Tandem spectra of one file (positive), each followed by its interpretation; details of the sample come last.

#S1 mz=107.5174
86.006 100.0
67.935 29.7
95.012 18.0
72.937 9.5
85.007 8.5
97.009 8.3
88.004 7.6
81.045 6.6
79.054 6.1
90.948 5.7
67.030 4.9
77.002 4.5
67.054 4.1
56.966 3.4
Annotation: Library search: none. No confident formula. Observed at 8.2 min.

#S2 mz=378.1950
126.022 100.0 (C2H8NO3S+)
332.188 37.5 (C16H30NO4S+ loss of CH2O2)
81.070 17.2 (C6H9+)
95.086 16.7 (C7H11+)
109.101 14.5 (C8H13+)
123.117 12.5 (C9H15+)
189.164 12.4 (C14H21+)
207.174 12.1 (C14H23O+)
107.085 11.4 (C8H11+)
133.101 10.0 (C10H13+)
121.101 9.0 (C9H13+)
119.086 8.7 (C9H11+)
333.193 8.7
360.184 8.4 (C17H30NO5S+ loss of H2O)
67.055 7.1 (C5H7+)
147.119 6.2
93.070 6.1 (C7H9+)
69.070 5.2 (C5H9+)
135.118 4.9
169.103 4.8
83.086 4.5 (C6H11+)
166.088 4.4
97.102 4.4 (C7H13+)
131.087 4.3
137.098 4.3
137.062 4.2
91.055 4.1 (C7H7+)
235.172 3.9
106.066 3.9
55.055 3.9
97.066 3.8
145.103 3.8
105.071 3.8
157.103 3.8
128.019 3.6
73.066 3.6
Annotation: Tentatively the lipid FA 15:2;O2 amide of taurine (C17H31NO6S, [M+H]+). Observed at 3.7 min.

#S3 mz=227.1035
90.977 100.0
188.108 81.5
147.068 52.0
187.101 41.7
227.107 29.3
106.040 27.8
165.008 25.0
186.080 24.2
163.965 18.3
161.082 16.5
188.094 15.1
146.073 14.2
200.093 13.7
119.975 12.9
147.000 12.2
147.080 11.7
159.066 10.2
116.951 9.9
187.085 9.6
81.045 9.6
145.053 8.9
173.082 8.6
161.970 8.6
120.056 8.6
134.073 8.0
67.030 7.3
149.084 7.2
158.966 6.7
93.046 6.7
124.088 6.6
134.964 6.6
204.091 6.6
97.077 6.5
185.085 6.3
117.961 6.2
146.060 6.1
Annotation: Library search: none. No confident formula. Precursor loses HCN to 200.093. Small ions: 97.077 C5H9N2+, 81.045 C4H5N2+, 67.030 C3H3N2+. Observed at 6.7 min.

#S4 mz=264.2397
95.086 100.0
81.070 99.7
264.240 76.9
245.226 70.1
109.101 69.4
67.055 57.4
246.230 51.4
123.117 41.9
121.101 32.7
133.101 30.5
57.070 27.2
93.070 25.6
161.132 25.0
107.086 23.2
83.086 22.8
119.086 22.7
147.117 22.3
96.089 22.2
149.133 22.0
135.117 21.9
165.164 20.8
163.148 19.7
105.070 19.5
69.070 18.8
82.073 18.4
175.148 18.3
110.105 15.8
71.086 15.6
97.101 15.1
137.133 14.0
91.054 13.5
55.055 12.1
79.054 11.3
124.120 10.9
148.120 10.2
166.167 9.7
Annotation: The ion is C18H31O+. The selected precursor is its M+1 isotope peak. Observed at 5.4 min.

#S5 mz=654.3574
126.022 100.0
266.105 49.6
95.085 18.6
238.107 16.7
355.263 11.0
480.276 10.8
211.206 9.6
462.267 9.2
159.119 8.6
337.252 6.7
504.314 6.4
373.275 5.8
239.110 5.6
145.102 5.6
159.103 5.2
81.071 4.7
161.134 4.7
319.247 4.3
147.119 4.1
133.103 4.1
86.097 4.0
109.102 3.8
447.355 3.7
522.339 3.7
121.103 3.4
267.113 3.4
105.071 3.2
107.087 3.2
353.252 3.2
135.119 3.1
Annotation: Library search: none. No confident formula. Small ions: 145.102 C11H13+, 95.085 C7H11+. Observed at 4.3 min.

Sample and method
Source: Mus musculus
Mass spectrometer: Q-Exactive
Preparation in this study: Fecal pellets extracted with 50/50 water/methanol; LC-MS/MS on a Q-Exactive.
Treatment: room air control
Cage: 3
Material: feces
Setting: On counter
Time: collection 12
Genotype: LDLR knockout
Extract: 50/50 water/methanol
Medium: high-fat diet
Latitude and longitude as deposited: 32.84 N, 117.26 W
Dose: 8 weeks
Data set: Mouse Fecal Metabolites
Repository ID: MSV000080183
